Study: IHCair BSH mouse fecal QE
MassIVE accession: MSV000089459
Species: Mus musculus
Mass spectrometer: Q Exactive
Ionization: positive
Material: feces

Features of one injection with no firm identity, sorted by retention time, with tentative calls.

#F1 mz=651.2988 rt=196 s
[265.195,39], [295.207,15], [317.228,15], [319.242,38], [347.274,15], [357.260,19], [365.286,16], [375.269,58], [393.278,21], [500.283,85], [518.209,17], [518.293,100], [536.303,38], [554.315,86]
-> Unknown.

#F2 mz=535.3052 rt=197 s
[85.029,21] = C4H5O2+, [93.070,7] = C7H9+, [121.101,13] = C9H13+, [126.022,30] = C2H8NO3S+, [135.117,6] = C10H15+, [137.096,6] = C9H13O+, [144.102,14] = C7H14NO2+, [213.164,6] = C16H21+, [231.175,5] = C16H23O+, [249.185,15] = C16H25O2+, [374.199,6] = C18H32NO5S+, [409.306,8] = C23H41N2O4+, [410.290,35] = C23H40NO5+, [535.305,100] = C25H47N2O8S+ (precursor)
-> C25H47N2O8S+; most likely C25H46N2O8S as [M+H]+. No structure assigned. Estimated probability 0.82.
Possible structures for C25H46N2O8S [M+H]+ (probability): C[N+](C)(C)CC(CC(=O)[O-])OC(=O)CCCCCCCC=CCCCCCC(=O)NCCS(=O)(=O)O (in silico): 0.18 | none of these: 0.82

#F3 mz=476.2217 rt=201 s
[116.071,28] = C5H10NO2+, [117.037,100] = C5H9OS+, [136.076,28] = C8H10NO+, [186.095,20] = C9H16NOS+, [213.123,9] = C10H17N2O3+, [214.090,53] = C10H16NO2S+, [279.135,13] = C14H19N2O4+
-> C24H34N3O5S+; most likely C24H33N3O5S as [M+H]+. No structure assigned. This scan alone may not settle the call. Estimated probability 0.77.

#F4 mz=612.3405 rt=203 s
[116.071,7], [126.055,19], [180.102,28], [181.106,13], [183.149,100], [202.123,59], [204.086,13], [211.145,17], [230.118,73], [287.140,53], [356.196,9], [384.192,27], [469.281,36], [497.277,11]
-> Small ions: 126.055 C6H8NO2+, 116.071 C5H10NO2+.

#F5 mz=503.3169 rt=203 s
[126.022,15] = C2H8NO3S+, [161.133,5] = C12H17+, [175.148,6] = C13H19+, [201.164,10] = C15H21+, [283.242,14], [307.242,9], [325.253,21] = C23H33O+, [450.268,100] = C25H40NO4S+ (2 H2O + NH3 lost), [468.280,9] = C25H42NO5S+ (H2O + NH3 lost)
-> Tentatively CC(CC(=O)NCCS(=O)(=O)O)C1CCC2C3C(O)CC4CC(O)CCC4(C)C3CCC12C (C25H43NO6S, [M+NH4]+). Likely class: Steroids and steroid derivatives. Estimated probability 0.60.
Possible structures for C25H43NO6S [M+NH4]+ (probability): CC(CC(=O)NCCS(=O)(=O)O)C1CCC2C3C(O)CC4CC(O)CCC4(C)C3CCC12C: 0.60 | CC(CC(=O)NCCS(=O)(=O)O)C1CCC2C1C(C)CC1C2C(O)CC2CC(O)CCC21C: 0.08 | none of these: 0.32

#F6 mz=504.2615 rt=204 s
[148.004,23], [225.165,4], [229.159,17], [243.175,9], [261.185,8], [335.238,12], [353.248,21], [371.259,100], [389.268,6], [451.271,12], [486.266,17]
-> Composition C24H42NO8S+; not identified further.

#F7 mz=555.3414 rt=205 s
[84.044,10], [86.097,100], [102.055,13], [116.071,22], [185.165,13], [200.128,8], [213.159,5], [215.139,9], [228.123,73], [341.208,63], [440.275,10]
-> Small ions: 116.071 C5H10NO2+, 102.055 C4H8NO2+, 86.097 C5H12N+, 84.044 C4H6NO+.

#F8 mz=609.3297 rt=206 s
[124.076,7] = C7H10NO+, [180.102,100] = C10H14NO2+, [287.140,4] = C16H19N2O3+, [303.171,46] = C17H23N2O3+, [484.245,11] = C26H34N3O6+
-> C33H45N4O7+; most likely C33H44N4O7 as [M+H]+. No structure assigned. Estimated probability 0.86.
Possible structures for C33H44N4O7 [M+H]+ (probability): CCC1=C(C)C(Cc2[nH]c(Cc3[nH]c(CC4NC(=O)C(C)=C4CCO)c(C)c3CCC(=O)O)c(CCC(=O)O)c2C)NC1=O: 0.30 | CC=C1C(=O)NC(Cc2[nH]c(Cc3[nH]c(=CC4NC(=O)C(C)C4CC)c(=CO)c3CCC(=O)O)c(CCC(=O)O)c2C)C1C: 0.04 | CCC1C(=O)NC(Cc2[nH]c(Cc3[nH]c(C=C4NC(=O)C(C)C4CC)c(C)c3CCC(=O)O)c(CCC(=O)O)c2C)C1=CO: 0.04 | none of these: 0.62

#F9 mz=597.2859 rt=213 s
[126.022,19] = C2H8NO3S+, [149.133,5] = C11H17+, [161.133,5] = C12H17+, [175.149,4] = C13H19+, [201.164,9] = C15H21+, [208.064,6] = C7H14NO4S+, [215.180,6] = C16H23+, [321.260,5] = C24H33+, [339.269,12] = C24H35O+, [464.284,100] = C22H42NO9+, [482.293,13], [500.220,4]
-> Likely Taurochenodeoxycholic acid 3-sulfate, CC(CCC(=O)NCCS(=O)(=O)O)C1CCC2C3C(O)CC4CC(OS(=O)(=O)O)CCC4(C)C3CCC12C or a close isomer (C26H45NO9S2, [M+NH4]+). Likely class: Steroids and steroid derivatives. This scan alone may not settle the call. Estimated probability 0.84.
Possible structures for C26H45NO9S2 [M+NH4]+ (probability): Taurochenodeoxycholic acid 3-sulfate, CC(CCC(=O)NCCS(=O)(=O)O)C1CCC2C3C(O)CC4CC(OS(=O)(=O)O)CCC4(C)C3CCC12C: 0.35 | Taurochenodeoxycholic acid 7-sulfate, CC(CCC(=O)NCCS(=O)(=O)O)C1CCC2C3C(OS(=O)(=O)O)CC4CC(O)CCC4(C)C3CCC12C: 0.11 | taurodeoxycholic acid 3-sulfate, CC(CCC(=O)NCCS(=O)(=O)O)C1CCC2C3CCC4CC(OS(=O)(=O)O)CCC4(C)C3CC(O)C12C: 0.08 | none of these: 0.46

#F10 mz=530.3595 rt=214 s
[109.101,3] = C8H13+, [110.072,33] = C5H8N3+, [112.087,2] = C5H10N3+, [148.004,5], [156.077,51] = C6H10N3O2+, [321.259,3] = C24H33+, [339.272,2], [448.333,4] = C29H42N3O+ (CH6O4 lost), [494.338,21] = C30H44N3O3+ (2 H2O lost), [512.348,30] = C30H46N3O4+ (H2O lost), [530.357,100] = C30H48N3O5+ (precursor)
-> Likely His-CDCA, CC(CCC(=O)NC(Cc1cnc[nH]1)C(=O)O)C1CCC2C3C(O)CC4CC(O)CCC4(C)C3CCC12C or a close isomer (C30H47N3O5, [M+H]+). Estimated probability 0.81.

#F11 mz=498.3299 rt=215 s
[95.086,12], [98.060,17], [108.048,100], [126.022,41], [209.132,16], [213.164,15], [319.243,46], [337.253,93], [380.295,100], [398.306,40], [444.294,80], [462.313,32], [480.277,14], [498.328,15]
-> Small ions: 95.086 C7H11+.

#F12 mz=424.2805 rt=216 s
[113.060,11] = C6H9O2+, [116.071,16] = C5H10NO2+, [168.139,53] = C10H18NO+, [196.133,100] = C11H18NO2+, [309.218,10] = C17H29N2O3+, [371.259,6]
-> Ion formula probably C22H38N3O5+. Estimated probability 0.50.

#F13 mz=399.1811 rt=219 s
[237.091,5] = C16H13O2+, [299.143,6] = C22H19O+, [317.154,14] = C22H21O2+ (CH6O4 lost), [327.139,7] = C23H19O2+ (H8O4 lost), [345.149,100] = C23H21O3+ (3 H2O lost), [363.160,11] = C23H23O4+ (2 H2O lost), [381.171,10] = C23H25O5+ (H2O lost), [399.179,16] = C23H27O6+ (precursor)
-> C23H27O6+; most likely C23H26O6 as [M+H]+. No structure assigned. Estimated probability 0.83.

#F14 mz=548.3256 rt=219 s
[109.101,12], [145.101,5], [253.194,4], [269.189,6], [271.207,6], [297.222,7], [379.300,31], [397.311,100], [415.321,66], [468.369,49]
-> Ion formula probably C27H50NO8S+.

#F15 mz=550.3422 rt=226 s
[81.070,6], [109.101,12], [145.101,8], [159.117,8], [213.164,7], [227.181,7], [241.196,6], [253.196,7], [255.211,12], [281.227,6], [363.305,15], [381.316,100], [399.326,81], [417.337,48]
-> C27H52NO8S+; most likely C27H48O8S as [M+NH4]+. No structure assigned.

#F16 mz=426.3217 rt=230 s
[81.070,6] = C6H9+, [105.070,4] = C8H9+, [135.117,5] = C10H15+, [145.102,5] = C11H13+, [147.117,6] = C11H15+, [159.117,13] = C12H15+, [161.133,7] = C12H17+, [199.148,5] = C15H19+, [213.164,6] = C16H21+, [313.217,5] = C21H29O2+, [319.243,5], [337.253,11] = C24H33O+ (H11NO4 lost), [355.264,100] = C24H35O2+ (H9NO3 lost), [373.274,30] = C24H37O3+ (2 H2O + NH3 lost)
-> Likely Muricholic acid, CC(CCC(=O)O)C1CCC2C3C(O)C(O)C4CC(O)CCC4(C)C3CCC12C (C24H40O5, [M+NH4]+). Likely class: Steroids and steroid derivatives. Estimated probability 0.73.
Possible structures for C24H40O5 [M+NH4]+ (probability): Muricholic acid, CC(CCC(=O)O)C1CCC2C3C(O)C(O)C4CC(O)CCC4(C)C3CCC12C: 0.73 | CC(CCC(=O)O)C1CCC2C3C(O)CC4CC(O)CCC4(C)C3C(O)CC12C: 0.05 | none of these: 0.22

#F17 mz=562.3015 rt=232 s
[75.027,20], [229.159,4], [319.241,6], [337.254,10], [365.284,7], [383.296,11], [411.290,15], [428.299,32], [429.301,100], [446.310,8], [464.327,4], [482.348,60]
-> Candidate ion formulas, none certain: C25H49NNaO9S+ (94% of fragment height).

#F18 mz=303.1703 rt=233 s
[124.076,6] = C7H10NO+, [148.076,5] = C9H10NO+, [166.086,11] = C9H12NO2+, [180.102,14] = C10H14NO2+, [230.142,5], [243.150,84] = C15H19N2O+ (C2H4O2 lost), [285.160,5] = C17H21N2O2+ (H2O lost), [303.171,100] = C17H23N2O3+ (precursor)
-> Tentatively CCC1=C(C)C(=O)NC1=Cc1[nH]c(C)c(CCC(=O)O)c1C or a related isomer (C17H22N2O3, [M+H]+). Likely class: Tetrapyrroles and derivatives. Estimated probability 0.52.
Possible structures for C17H22N2O3 [M+H]+ (probability): CCC1=C(C)C(=O)NC1=Cc1[nH]c(C)c(CCC(=O)O)c1C: 0.29 | CCC1=C(CC)C(=Cc2[nH]cc(CCC(=O)O)c2C)NC1=O: 0.05 | CCC1=C(C)C(=O)NC1=Cc1cc(C)c(CCCC(=O)O)[nH]1: 0.04 | none of these: 0.62

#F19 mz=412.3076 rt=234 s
[159.117,5] = C12H15+, [213.128,5] = C15H17O+, [213.164,6] = C16H21+, [231.139,4], [279.235,5], [281.226,6] = C21H29+, [305.225,5], [323.237,12] = C23H31O+ (H11NO4 lost), [341.248,100] = C23H33O2+ (H9NO3 lost), [359.259,32] = C23H35O3+ (2 H2O + NH3 lost)
-> Tentatively Norcholic acid, CC(CC(=O)O)C1CCC2C3C(O)CC4CC(O)CCC4(C)C3CC(O)C12C (C23H38O5, [M+NH4]+). Likely class: Steroids and steroid derivatives. Estimated probability 0.53.
Possible structures for C23H38O5 [M+NH4]+ (probability): Norcholic acid, CC(CC(=O)O)C1CCC2C3C(O)CC4CC(O)CCC4(C)C3CC(O)C12C: 0.53 | CC(CCC(=O)O)C1CCC2C1C(O)CC1C2C(O)CC2CC(O)CCC21C: 0.08 | CC(CCC(=O)O)C1CCC2C3C(O)CC4CC(O)CCC4C3CC(O)C12C: 0.05 | Noravicholic acid, CC(CC(=O)O)C1C(O)CC2C3C(O)CC4CC(O)CCC4(C)C3CCC21C: 0.04 | CC(CCC(=O)O)C1C(O)CC2C1CCC1C2C(O)CC2CC(O)CCC21C: 0.04 | none of these: 0.26

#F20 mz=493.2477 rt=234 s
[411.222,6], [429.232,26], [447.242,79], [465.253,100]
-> Precursor loses CO to 465.253, CH2O2 to 447.242, CH2O2 + H2O to 429.232. Candidate ion formulas, none certain: C32H33N2O3+ (94% of fragment height).

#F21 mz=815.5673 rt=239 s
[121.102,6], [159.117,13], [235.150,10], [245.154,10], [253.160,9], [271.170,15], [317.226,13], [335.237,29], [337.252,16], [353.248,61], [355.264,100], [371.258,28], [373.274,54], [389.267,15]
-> Small ions: 159.117 C12H15+, 121.102 C9H13+.

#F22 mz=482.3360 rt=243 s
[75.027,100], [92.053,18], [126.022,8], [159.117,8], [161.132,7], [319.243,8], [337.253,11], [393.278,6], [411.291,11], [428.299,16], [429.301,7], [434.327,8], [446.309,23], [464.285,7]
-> Small ions: 161.132 C12H17+, 159.117 C12H15+.

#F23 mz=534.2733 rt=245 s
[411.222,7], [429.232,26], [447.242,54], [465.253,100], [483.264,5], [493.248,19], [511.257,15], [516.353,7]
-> Candidate ion formulas, none certain: C25H44NO9S+ (82% of fragment height).

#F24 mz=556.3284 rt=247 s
[85.029,19] = C4H5O2+, [126.022,9] = C2H8NO3S+, [145.101,10] = C11H13+, [159.117,16] = C12H15+, [239.180,9] = C18H23+, [251.179,13] = C19H23+, [253.196,11] = C19H25+, [267.211,50] = C20H27+, [279.211,14] = C21H27+, [321.257,11], [349.289,21] = C26H37+, [377.285,46] = C27H37O+, [502.299,100] = C29H44NO4S+ (3 H2O lost), [520.310,18] = C29H46NO5S+ (2 H2O lost)
-> C29H50NO7S+; most likely C29H49NO7S as [M+H]+. No structure assigned. Estimated probability 0.85.

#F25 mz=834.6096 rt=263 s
[213.164,4] = C16H21+, [245.154,4] = C16H21O2+, [247.170,4] = C16H23O2+, [319.242,5] = C24H31+, [337.253,7] = C24H33O+, [355.263,95] = C24H35O2+, [373.274,100] = C24H37O3+, [391.284,5] = C24H39O4+, [426.322,11] = C24H44NO5+
-> Ion formula probably C48H84NO10+. Estimated probability 0.62.

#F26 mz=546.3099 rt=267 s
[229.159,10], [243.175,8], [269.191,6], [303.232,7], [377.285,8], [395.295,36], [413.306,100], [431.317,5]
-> Ion formula probably C27H48NO8S+.

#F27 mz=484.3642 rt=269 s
[95.086,4] = C7H11+, [133.102,5] = C10H13+, [145.102,8] = C11H13+, [147.117,5] = C11H15+, [159.117,10] = C12H15+, [161.132,6] = C12H17+, [213.164,6] = C16H21+, [227.180,4] = C17H23+, [305.211,5], [395.294,12] = C27H39O2+ (H11NO4 lost), [413.306,100] = C27H41O3+ (H9NO3 lost), [431.316,78] = C27H43O4+ (2 H2O + NH3 lost)
-> Likely CC(CCCC(CO)C(=O)O)C1CCC2C3C(O)CC4CC(O)CCC4(C)C3CC(O)C12C or a close isomer (C27H46O6, [M+NH4]+). Estimated probability 0.88.
Possible structures for C27H46O6 [M+NH4]+ (probability): CC(CCC(O)C(C)C(=O)O)C1CCC2C3C(O)CC4CC(O)CCC4(C)C3CC(O)C12C: 0.09 | CC(CCCC(CO)C(=O)O)C1CCC2C3C(O)CC4CC(O)CCC4(C)C3CC(O)C12C: 0.08 | CC(CCCC(C)C1CCC2C3C(O)CC4CC(O)CC(O)C4(C)C3CC(O)C12C)C(=O)O: 0.03 | none of these: 0.80

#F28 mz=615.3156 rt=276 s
[146.058,7] = C7H9NNaO+, [202.084,63] = C10H13NNaO2+, [281.163,5] = C16H22N2NaO+, [313.153,100], [325.153,33], [615.317,27] = C33H44N4NaO6+ (precursor)
-> Likely Urobilinogen, CCC1=C(C)C(Cc2[nH]c(Cc3[nH]c(CC4NC(=O)C(C)=C4CC)c(C)c3CCC(=O)O)c(CCC(=O)O)c2C)NC1=O (C33H44N4O6, [M+Na]+). Estimated probability 0.74.
Possible structures for C33H44N4O6 [M+Na]+ (probability): Urobilinogen, CCC1=C(C)C(Cc2[nH]c(Cc3[nH]c(CC4NC(=O)C(C)=C4CC)c(C)c3CCC(=O)O)c(CCC(=O)O)c2C)NC1=O: 0.74 | CCC1=C(C)C(Cc2[nH]c(Cc3[nH]c(CC4NC(=O)C(CC)=C4C)c(C)c3CCC(=O)O)c(CCC(=O)O)c2C)NC1=O: 0.08 | none of these: 0.18

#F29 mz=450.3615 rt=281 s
[76.076,9], [81.070,8] = C6H9+, [109.101,8] = C8H13+, [126.022,23], [135.117,8] = C10H15+, [145.101,10] = C11H13+, [147.117,8] = C11H15+, [213.163,9] = C16H21+, [227.180,8] = C17H23+, [241.196,8] = C18H25+, [397.311,100] = C27H41O2+ (2 H2O + NH3 lost), [414.296,9], [414.338,15] = C27H44NO2+ (2 H2O lost), [415.321,45] = C27H43O3+ (H2O + NH3 lost)
-> C27H48NO4+; most likely C27H44O4 as [M+NH4]+. No structure assigned. Likely class: Steroids and steroid derivatives. Estimated probability 0.86.
Possible structures for C27H44O4 [M+NH4]+ (probability): 3beta,7alpha-Dihydroxy-5-cholestenoate, CC(CCCC(C)C1CCC2C3C(O)C=C4CC(O)CCC4(C)C3CCC12C)C(=O)O: 0.17 | CC(CCCC(C)C1CCC2C3=CCC4CC(O)CCC4(C)C3CC(O)C21C)C(=O)O (in silico): 0.03 | none of these: 0.80
